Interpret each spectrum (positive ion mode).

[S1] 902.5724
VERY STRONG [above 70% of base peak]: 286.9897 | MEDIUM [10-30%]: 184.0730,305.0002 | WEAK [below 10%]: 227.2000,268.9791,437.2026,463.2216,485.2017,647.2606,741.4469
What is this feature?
Probably PI 38:5, C47H81O13P, as [M+NH4]+. Another ion of the same compound would help confirm this. RT 2883 s.
Assigned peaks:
  184.0730 = C5H15NO4P+
  227.2000 = C14H27O2+

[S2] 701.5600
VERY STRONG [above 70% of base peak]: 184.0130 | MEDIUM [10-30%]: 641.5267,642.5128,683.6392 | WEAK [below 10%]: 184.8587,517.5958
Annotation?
Tentatively the lipid SM 34:2;O2 (C39H77N2O6P, [M+H]+). This scan alone may not settle the call. RT 2894 s.
Assigned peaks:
  641.5267 = C38H74O5P+ (CH4N2O lost)

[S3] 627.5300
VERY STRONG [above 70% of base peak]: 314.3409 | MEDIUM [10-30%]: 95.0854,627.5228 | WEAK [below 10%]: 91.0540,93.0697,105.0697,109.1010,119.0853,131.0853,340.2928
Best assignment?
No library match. Tentative formulas, best first: C36H71N2O6+ (87% of fragment height). Small ions: 119.0853 C9H11+, 109.1010 C8H13+, 95.0854 C7H11+, 93.0697 C7H9+, 91.0540 C7H7+. RT 2896 s.

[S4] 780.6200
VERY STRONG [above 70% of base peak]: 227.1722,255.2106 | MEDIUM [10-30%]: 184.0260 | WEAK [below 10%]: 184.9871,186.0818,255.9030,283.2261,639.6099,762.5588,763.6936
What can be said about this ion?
Ion formula C42H86NO11+; adduct and structure open. This scan alone may not settle the call. Much of the strong signal is not assigned to this ion. RT 2922 s.

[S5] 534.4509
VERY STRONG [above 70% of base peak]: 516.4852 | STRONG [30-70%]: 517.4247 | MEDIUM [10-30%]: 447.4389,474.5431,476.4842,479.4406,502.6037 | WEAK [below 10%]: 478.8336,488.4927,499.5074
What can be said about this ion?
Tentative composition C33H60NO4+. RT 2928 s.

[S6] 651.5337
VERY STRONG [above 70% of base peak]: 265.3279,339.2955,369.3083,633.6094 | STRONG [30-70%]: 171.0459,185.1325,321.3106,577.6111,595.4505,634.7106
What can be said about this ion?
Tentative composition C43H71O4+. Much of the strong signal is not assigned to this ion. RT 2934 s.

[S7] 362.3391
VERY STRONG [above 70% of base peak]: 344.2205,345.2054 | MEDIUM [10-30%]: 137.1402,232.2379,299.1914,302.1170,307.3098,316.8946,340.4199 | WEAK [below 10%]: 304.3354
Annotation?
Tentative composition C24H44NO+. This scan alone may not settle the call. RT 2945 s.

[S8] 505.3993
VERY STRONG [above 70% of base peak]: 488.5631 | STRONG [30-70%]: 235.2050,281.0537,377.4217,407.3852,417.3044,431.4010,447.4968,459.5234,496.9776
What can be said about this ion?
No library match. Formula: undetermined. Neutral losses: C2H2O3 to 431.4010. RT 2947 s.

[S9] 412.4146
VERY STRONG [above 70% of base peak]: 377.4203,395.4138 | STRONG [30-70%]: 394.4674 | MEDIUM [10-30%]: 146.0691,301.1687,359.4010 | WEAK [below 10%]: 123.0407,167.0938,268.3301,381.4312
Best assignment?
Tentative composition C26H54NO2+. Much of the strong signal is not assigned to this ion. RT 2962 s.

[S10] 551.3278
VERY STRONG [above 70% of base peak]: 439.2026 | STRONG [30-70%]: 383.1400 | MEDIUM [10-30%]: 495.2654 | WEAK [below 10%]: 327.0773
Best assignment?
[M+H]+ of C34H47O4P; a weak lead is bis(2,4-ditert-butylphenyl) phenyl phosphate, CC(C)(C)c1ccc(OP(=O)(Oc2ccccc2)Oc2ccc(C(C)(C)C)cc2C(C)(C)C)c(C(C)(C)C)c1 or something close to it. Likely class: Organic phosphoric acids and derivatives. RT 2968 s.
Candidates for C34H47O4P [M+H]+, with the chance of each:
  0.33 bis(2,4-ditert-butylphenyl) phenyl phosphate, CC(C)(C)c1ccc(OP(=O)(Oc2ccccc2)Oc2ccc(C(C)(C)C)cc2C(C)(C)C)c(C(C)(C)C)c1
  0.67 something else
Assigned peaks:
  327.0773 = C18H16O4P+
  383.1400 = C22H24O4P+
  439.2026 = C26H32O4P+
  495.2654 = C30H40O4P+ (C4H8 lost)

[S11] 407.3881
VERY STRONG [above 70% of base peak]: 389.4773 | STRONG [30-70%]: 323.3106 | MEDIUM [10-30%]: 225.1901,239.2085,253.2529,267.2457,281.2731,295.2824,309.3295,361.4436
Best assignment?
Ion formula C27H51O2+; adduct and structure open. This scan alone may not settle the call. Much of the strong signal is not assigned to this ion. RT 2982 s.

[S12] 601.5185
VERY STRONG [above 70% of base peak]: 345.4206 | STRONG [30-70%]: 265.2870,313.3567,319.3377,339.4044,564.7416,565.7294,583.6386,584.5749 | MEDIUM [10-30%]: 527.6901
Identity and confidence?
Tentative composition C39H69O4+. This scan alone may not settle the call. RT 2992 s.

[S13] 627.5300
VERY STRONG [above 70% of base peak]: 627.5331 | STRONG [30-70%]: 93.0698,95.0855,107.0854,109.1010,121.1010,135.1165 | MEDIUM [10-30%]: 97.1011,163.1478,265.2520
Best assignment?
Tentative composition C41H71O4+. This scan alone may not settle the call. RT 2996 s.
Assigned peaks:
  93.0698 = C7H9+
  95.0855 = C7H11+
  97.1011 = C7H13+
  107.0854 = C8H11+
  109.1010 = C8H13+
  121.1010 = C9H13+
  135.1165 = C10H15+
  163.1478 = C12H19+
  265.2520 = C18H33O+
  627.5331 = C41H71O4+ (precursor)

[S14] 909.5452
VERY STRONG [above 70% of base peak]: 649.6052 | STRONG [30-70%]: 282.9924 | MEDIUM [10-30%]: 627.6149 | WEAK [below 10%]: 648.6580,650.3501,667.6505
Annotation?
Tentative composition C47H83NaO13P+. Another ion of the same compound would help confirm this. RT 3019 s.

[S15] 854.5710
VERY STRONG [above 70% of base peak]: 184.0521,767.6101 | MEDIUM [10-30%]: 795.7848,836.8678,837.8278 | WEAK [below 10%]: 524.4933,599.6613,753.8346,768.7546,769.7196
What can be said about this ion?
Tentative composition C43H85NO13P+. Another ion of the same compound would help confirm this. RT 3030 s.

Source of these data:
Organism: Homo sapiens
Mass spectrometer: LTQ Orbitrap Velos
Study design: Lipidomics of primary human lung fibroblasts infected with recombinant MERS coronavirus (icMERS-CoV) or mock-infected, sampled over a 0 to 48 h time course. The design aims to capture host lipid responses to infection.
Time: 36 h
Method: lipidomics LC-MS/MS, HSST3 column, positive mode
Treatment: icMERS-CoV infection
Material: primary lung fibroblasts
Study: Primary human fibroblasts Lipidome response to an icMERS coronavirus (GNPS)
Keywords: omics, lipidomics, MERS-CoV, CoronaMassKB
